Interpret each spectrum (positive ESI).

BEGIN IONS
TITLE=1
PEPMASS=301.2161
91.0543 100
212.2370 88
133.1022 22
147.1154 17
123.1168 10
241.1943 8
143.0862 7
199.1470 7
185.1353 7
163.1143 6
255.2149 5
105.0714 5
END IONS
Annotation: Fragments with one fitting formula: 143.0862 C11H11+, 123.1168 C9H15+, 91.0543 C7H7+. Often a marker: 91.0543 (benzyl or tropylium); isomers are possible. Observed at 4.9 min.

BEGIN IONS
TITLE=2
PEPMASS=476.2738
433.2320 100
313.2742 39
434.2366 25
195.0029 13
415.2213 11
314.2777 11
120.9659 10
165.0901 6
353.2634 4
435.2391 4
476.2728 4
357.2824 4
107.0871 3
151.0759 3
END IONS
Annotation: Fragment formulas: 433.2320 C19H39NaO7P+, 415.2213 C19H37NaO6P+, 313.2742 C19H37O3+, 195.0029 C3H9NaO6P+. Tentatively the lipid LPE 16:0 (C21H44NO7P, [M+Na]+). Observed at 4.8 min.

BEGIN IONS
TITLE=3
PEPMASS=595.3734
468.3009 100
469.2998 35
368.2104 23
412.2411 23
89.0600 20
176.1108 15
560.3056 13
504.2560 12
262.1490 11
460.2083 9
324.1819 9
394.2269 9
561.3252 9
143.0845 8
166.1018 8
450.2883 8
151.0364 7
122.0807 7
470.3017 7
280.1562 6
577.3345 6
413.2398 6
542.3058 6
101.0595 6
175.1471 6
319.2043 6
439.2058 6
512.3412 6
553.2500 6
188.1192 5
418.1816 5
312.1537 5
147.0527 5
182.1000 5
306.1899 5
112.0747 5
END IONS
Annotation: Fragments with one fitting formula: 122.0807 C4H12NO3+, 101.0595 C5H9O2+, 89.0600 C4H9O2+. Often a marker: 89.0600 (polyethylene glycol unit); isomers are possible. Observed at 4.3 min.
